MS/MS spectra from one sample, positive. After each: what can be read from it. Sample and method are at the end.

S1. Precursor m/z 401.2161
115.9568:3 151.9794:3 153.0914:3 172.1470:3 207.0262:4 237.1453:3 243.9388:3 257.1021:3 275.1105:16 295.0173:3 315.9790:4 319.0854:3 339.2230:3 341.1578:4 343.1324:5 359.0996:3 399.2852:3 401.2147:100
Ion formula C18H34NaO8+; adduct and structure open. A better scan would help confirm this. RT 4.9 min.

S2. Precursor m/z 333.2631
79.0213:9 79.0519:15 85.0993:9 95.0857:9[C7H11+] 107.0818:10 109.1016:23[C8H13+] 114.0985:9 121.1017:9[C9H13+] 123.1143:22 135.1174:11[C10H15+ loss of C8H22O5] 145.1229:8[C8H17O2+ loss of C10H20O3] 168.1477:9 187.1281:8 201.1514:13 279.2324:100[C18H31O2+ loss of 3 H2O] 280.2353:17 297.2441:9 315.1458:14
Ion C18H37O5+, likely [M+H]+ of C18H36O5; structure open. RT 4.7 min.

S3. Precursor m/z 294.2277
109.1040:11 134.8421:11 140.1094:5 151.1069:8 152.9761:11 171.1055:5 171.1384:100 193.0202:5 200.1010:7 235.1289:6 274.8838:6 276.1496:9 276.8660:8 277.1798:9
Best ion formula, uncertain: C14H32NO5+. Another ion of the same compound would help confirm this. Some main peaks are unassigned, so the spectrum may be mixed. RT 4.8 min.

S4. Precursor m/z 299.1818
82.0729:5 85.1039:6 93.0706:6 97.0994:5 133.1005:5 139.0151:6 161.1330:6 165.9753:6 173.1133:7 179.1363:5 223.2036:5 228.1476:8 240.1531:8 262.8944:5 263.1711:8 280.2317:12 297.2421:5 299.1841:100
Ion formula C14H28NaO5+; adduct and structure open. Another ion of the same compound would help confirm this. RT 4.7 min.

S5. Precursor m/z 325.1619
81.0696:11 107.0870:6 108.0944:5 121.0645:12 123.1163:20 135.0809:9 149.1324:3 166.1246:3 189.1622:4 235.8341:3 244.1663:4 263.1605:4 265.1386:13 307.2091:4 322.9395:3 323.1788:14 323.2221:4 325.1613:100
Best ion formula, uncertain: C15H26NaO6+. RT 5.0 min.

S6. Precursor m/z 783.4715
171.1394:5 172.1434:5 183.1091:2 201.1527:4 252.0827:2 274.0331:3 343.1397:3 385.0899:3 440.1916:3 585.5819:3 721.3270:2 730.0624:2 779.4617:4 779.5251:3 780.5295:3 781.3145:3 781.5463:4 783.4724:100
Best ion formula, uncertain: C36H72NaO16+. A better scan would help confirm this. RT 5.0 min.

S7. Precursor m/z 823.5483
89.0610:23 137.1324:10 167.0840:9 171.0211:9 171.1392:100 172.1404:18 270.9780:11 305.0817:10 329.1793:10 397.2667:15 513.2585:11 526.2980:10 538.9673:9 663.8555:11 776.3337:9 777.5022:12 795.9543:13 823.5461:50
Mass differences fit C2H6O to 777.5022. By mass alone: 137.1324 C10H17+. RT 5.0 min.

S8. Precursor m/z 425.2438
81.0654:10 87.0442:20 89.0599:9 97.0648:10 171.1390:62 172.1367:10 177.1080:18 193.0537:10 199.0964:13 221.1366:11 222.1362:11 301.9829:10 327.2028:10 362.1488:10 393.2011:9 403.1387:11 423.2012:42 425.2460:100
By mass alone: 97.0648 C6H9O+, 89.0599 C4H9O2+, 87.0442 C4H7O2+. RT 5.0 min.

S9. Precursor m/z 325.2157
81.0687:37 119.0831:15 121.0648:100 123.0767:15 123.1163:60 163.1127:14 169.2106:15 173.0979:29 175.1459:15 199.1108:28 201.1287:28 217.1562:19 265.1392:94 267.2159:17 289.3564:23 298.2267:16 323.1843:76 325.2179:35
Best ion formula, uncertain: C22H29O2+. RT 5.0 min.

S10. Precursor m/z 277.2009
112.8558:5 119.0863:10 127.1128:10 139.1108:8[C9H15O+ loss of C5H14O4] 154.9422:7 169.0143:11 171.1378:100[C10H19O2+ loss of C4H10O3] 172.1441:6 175.0422:6 231.9319:5 239.0768:6 245.1348:10 256.1214:7 264.1441:7
Best ion formula, uncertain: C14H29O5+. A better scan would help confirm this. RT 4.8 min.

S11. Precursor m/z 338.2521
89.0583:10 116.0614:10 123.0812:9[C8H11O+] 144.0834:8 171.0645:9[C8H11O4+ loss of C8H25NO2] 171.1084:8 171.1380:100[C10H19O2+ loss of C6H17NO4] 172.1435:15 179.0613:9 180.1136:8 187.0683:9 203.8895:9 233.1306:9 277.0622:7 308.1888:13 321.2198:12 326.1794:11 336.1608:9
Best ion formula, uncertain: C16H36NO6+. Another ion of the same compound would help confirm this. RT 4.8 min.

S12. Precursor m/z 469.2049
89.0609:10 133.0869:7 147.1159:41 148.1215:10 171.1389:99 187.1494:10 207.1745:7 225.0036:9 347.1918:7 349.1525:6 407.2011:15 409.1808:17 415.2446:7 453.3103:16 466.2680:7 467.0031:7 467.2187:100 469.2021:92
Best ion formula, uncertain: C21H34NaO10+. A better scan would help confirm this. RT 4.9 min.

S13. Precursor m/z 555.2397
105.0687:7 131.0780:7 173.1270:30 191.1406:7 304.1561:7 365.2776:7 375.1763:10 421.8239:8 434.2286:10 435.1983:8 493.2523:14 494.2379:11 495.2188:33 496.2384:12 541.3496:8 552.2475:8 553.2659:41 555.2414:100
Best ion formula, uncertain: C25H40NaO12+. A better scan would help confirm this. RT 5.1 min.

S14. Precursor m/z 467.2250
89.0607:8 95.0861:3 101.0594:2 105.0713:3 145.1077:2 147.1165:12[C11H15+] 149.1330:3 171.1377:100[C10H19O2+] 172.1431:9 347.1734:3 407.2073:8[C22H31O7+ loss of H5NaO2] 409.1771:3 410.1781:3 453.3010:12 465.2930:2 467.2238:29[C22H36NaO9+ (precursor)]
Best ion formula, uncertain: C22H36NaO9+. A better scan would help confirm this. RT 4.9 min.

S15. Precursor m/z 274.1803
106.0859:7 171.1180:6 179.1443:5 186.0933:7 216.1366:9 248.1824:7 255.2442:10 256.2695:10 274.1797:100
Best ion formula, uncertain: C17H24NO2+. RT 4.9 min.

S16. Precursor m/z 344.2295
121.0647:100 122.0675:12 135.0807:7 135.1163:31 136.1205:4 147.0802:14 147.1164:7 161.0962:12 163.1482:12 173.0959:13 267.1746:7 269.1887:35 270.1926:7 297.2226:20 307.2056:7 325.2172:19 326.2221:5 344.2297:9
By mass alone: 163.1482 C12H19+, 147.1164 C11H15+, 135.1163 C10H15+, 135.0807 C9H11O+. RT 5.0 min.

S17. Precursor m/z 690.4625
89.0584:5 121.0653:4[C8H9O+] 133.0851:6[C6H13O3+] 171.1377:100[C10H19O2+] 172.1191:2 172.1361:4 173.1039:2 221.1414:2 331.1619:2 343.2333:4 344.2148:3 349.1511:2 349.2024:2 567.3762:3 639.2631:2 673.4390:9[C32H65O14+ loss of NH3] 674.4459:3 690.4638:62[C32H68NO14+ (precursor)]
Likely CCCCCCCC(=O)OCCOCCOCCOCCOCCOCCOCCOCCOCCOCCOCCOCCO (C32H64O14, [M+NH4]+). Class: Fatty Acyls. RT 5.0 min.
Candidates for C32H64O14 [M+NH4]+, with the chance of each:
- CCCCCCCC(=O)OCCOCCOCCOCCOCCOCCOCCOCCOCCOCCOCCOCCO: 0.74
- not listed: 0.26

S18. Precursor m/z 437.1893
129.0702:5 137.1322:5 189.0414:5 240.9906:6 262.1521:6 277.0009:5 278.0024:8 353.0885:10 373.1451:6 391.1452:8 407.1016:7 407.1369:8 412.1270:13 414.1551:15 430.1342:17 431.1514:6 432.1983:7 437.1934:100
Mass differences fit C2H6O to 391.1452. By mass alone: 137.1322 C10H17+, 129.0702 C10H9+. RT 5.1 min.

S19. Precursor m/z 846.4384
119.0857:81[C9H11+] 135.0828:34 147.0667:7 263.1185:7 281.1373:16[C15H21O5+] 365.1981:6 415.1408:7 415.2090:90[C24H31O6+] 416.2195:24[C27H30NO3+] 431.2635:6[C22H39O8+] 432.2381:24[C24H34NO6+] 433.2457:10[C24H35NO6+•] 437.1985:100 438.2027:7 506.2950:7[C24H44NO10+] 586.3218:7[C29H48NO11+] 749.3762:7 828.2202:6
Best ion formula, uncertain: C48H64NO12+. Another ion of the same compound would help confirm this. RT 5.2 min.

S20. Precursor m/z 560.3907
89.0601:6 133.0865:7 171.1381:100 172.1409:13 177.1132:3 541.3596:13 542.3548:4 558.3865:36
By mass alone: 171.1381 C10H19O2+, 133.0865 C6H13O3+, 89.0601 C4H9O2+. RT 5.0 min.

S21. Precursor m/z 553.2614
113.1332:12[C8H17+] 117.0700:35[C9H9+] 119.0803:12 131.0862:20[C10H11+] 145.0985:14 149.0987:21 173.1340:18 187.1463:20 313.1749:19[C18H26NaO3+] 373.1926:18 431.2030:19 433.2142:27 433.2433:16[C21H37O9+ loss of C5H5NaO2] 493.2368:23[C24H38NaO9+ loss of C2H4O2] 494.2328:16 495.2172:16[C23H36NaO10+ loss of C3H6O] 495.2532:19[C24H40NaO9+ loss of C2H2O2] 553.2631:100[C26H42NaO11+ (precursor)]
Best ion formula, uncertain: C26H42NaO11+. RT 5.1 min.

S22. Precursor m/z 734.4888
89.0606:17 117.0884:6 133.0843:13 171.1058:5 171.1374:94[C10H19O2+] 172.1392:5 215.1598:6 267.1688:4 343.1325:6 354.2394:4 497.2622:3 595.3262:4 640.1293:4 663.2853:4 717.4589:14[C34H69O15+ loss of NH3] 718.4705:4 732.3938:4 734.4916:100[C34H72NO15+ (precursor)]
Best ion formula, uncertain: C34H72NO15+. Another ion of the same compound would help confirm this. RT 5.0 min.

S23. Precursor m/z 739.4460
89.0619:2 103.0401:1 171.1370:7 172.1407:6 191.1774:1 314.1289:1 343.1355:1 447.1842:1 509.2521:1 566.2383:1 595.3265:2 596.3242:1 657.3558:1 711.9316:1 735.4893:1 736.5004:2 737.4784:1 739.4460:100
Ion formula C34H68NaO15+; adduct and structure open. Another ion of the same compound would help confirm this. RT 5.0 min.

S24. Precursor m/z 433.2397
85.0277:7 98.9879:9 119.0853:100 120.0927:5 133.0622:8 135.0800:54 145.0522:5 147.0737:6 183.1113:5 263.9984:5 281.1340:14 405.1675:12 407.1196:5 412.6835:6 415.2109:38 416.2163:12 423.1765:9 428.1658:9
By mass alone: 119.0853 C9H11+, 85.0277 C4H5O2+. RT 5.2 min.

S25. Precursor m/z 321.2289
83.0846:8[C6H11+] 84.0789:6 85.0480:7 121.1041:11 127.1103:6 133.0857:6[C6H13O3+ loss of C10H20O3] 146.0724:8 163.1248:6 165.9818:6 171.1373:100[C10H19O2+ loss of C6H14O4] 172.1387:5 234.1183:6 261.1101:8 265.1309:5 275.0088:6 290.9742:6 319.1859:7 321.2323:12
Likely 2-[2-[2-(2-hydroxyethoxy)ethoxy]ethoxy]ethyl octanoate, CCCCCCCC(=O)OCCOCCOCCOCCO (C16H32O6, [M+H]+). Class: Fatty Acyls. A better scan would help confirm this. RT 4.8 min.
Candidates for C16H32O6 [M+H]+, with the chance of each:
- 2-[2-[2-(2-hydroxyethoxy)ethoxy]ethoxy]ethyl octanoate, CCCCCCCC(=O)OCCOCCOCCOCCO: 0.73
- not listed: 0.27

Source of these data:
Organism or sample type: Homo sapiens
Instrument: maXis
Study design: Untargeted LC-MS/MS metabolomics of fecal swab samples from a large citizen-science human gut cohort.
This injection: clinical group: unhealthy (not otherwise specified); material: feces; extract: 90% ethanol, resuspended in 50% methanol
Dataset: AmericanGut3K dataset
Keywords: Fecal
